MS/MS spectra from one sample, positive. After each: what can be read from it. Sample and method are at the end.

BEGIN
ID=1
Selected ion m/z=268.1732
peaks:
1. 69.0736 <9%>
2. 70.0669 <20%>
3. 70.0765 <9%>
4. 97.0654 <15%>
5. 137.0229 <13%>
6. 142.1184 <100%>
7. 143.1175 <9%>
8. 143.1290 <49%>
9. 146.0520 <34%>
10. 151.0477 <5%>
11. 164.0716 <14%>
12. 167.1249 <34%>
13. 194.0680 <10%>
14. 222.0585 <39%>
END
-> Ion formula probably C14H23N2O3+. What was isolated is the M+1 isotope of that ion. It comes off at 12.3 min.

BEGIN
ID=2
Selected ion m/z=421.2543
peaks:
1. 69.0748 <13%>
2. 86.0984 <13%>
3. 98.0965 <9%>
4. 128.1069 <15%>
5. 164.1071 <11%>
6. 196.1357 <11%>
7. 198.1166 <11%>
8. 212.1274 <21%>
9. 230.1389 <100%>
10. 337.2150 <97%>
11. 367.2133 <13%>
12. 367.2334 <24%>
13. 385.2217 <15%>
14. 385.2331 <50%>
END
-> Ranked ion formulas (unconfirmed): C19H37N2O8+ (score 0.13, explains 60%). Losses from the precursor: 2 H2O to 385.2331. By mass alone: 98.0965 C6H12N+. It comes off at 12.3 min.

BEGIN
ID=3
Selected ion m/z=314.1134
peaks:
1. 127.0540 <26%> (C10H7+)
2. 130.0663 <22%> (C9H8N+)
3. 142.1209 <23%>
4. 143.0726 <47%> (C10H9N+•)
5. 144.0818 <28%> (C10H10N+)
6. 154.0645 <100%> (C11H8N+)
7. 169.0732 <55%> (C8H11NO3+•)
8. 171.0901 <28%>
9. 182.0564 <53%> (C7H8N3O3+)
10. 226.1029 <39%>
11. 254.0905 <55%>
12. 296.0910 <23%>
13. 296.1115 <28%>
14. 314.1099 <35%>
END
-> C16H16N3O4+; most likely C16H15N3O4 as [M+H]+. No structure assigned. (p = 0.84). It comes off at 12.4 min.
Chance of each structure for C16H15N3O4 [M+H]+: O=C(O)CC1NC(=O)C2Cc3c([nH]c4ccccc34)CN2C1=O (0.30); something else (0.70)

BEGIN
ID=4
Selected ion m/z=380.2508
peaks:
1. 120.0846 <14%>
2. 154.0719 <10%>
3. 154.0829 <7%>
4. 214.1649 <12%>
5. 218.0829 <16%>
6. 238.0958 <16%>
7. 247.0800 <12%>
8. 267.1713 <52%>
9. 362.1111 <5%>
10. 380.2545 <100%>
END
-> Ion formula probably C18H35N3NaO4+. It comes off at 12.4 min.

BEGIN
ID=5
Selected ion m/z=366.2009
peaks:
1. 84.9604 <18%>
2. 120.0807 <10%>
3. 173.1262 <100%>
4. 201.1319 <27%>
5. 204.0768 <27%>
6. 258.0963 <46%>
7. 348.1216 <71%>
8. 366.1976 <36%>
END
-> Ion formula probably C18H28N3O5+. This scan alone may not settle the call. It comes off at 12.3 min.

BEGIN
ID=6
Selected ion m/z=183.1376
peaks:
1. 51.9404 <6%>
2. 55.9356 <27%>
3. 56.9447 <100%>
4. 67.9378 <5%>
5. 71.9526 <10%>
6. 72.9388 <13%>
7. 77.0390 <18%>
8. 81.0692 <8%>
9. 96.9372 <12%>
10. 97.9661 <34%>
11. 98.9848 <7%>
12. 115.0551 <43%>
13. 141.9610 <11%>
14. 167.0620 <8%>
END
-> Ion formula probably C11H19O2+. This scan alone may not settle the call. Some main peaks are unassigned, so the spectrum may be mixed. It comes off at 12.4 min.

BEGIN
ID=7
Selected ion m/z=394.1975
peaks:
1. 69.0713 <5%>
2. 72.0783 <3%>
3. 74.0263 <6%>
4. 86.0991 <35%>
5. 120.0799 <28%> (C8H10N+)
6. 130.0705 <6%>
7. 142.0782 <4%>
8. 155.1184 <22%> (C8H15N2O+)
9. 166.0838 <19%>
10. 184.1068 <2%>
11. 201.1233 <100%> (C9H17N2O3+)
12. 229.1074 <4%> (C11H17O5+)
13. 235.1098 <8%> (C12H15N2O3+)
14. 306.1322 <13%> (C16H20NO5+ (C3H8N2O lost))
END
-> [M+H]+ of C19H27N3O6; a weak lead is Asp-Leu-Phe, CC(C)CC(NC(=O)C(N)CC(=O)O)C(=O)NC(Cc1ccccc1)C(=O)O or something close to it. (p = 0.51). It comes off at 12.4 min.

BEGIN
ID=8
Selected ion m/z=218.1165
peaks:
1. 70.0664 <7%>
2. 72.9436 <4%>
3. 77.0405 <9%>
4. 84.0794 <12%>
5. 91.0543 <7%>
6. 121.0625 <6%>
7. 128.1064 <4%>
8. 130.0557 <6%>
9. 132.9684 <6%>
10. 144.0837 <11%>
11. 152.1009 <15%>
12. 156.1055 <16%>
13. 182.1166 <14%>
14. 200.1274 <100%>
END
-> Ion formula probably C13H16NO2+. This scan alone may not settle the call. Some main peaks are unassigned, so the spectrum may be mixed. It comes off at 12.3 min.

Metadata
Source given for the study: vinegar
MS platform: Agilent 5977B,  TripleTOF5600
Material: commercial vinegar
Project: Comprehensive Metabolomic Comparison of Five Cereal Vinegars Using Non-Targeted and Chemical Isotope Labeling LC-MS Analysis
Keywords: GC-MS, LC-MS
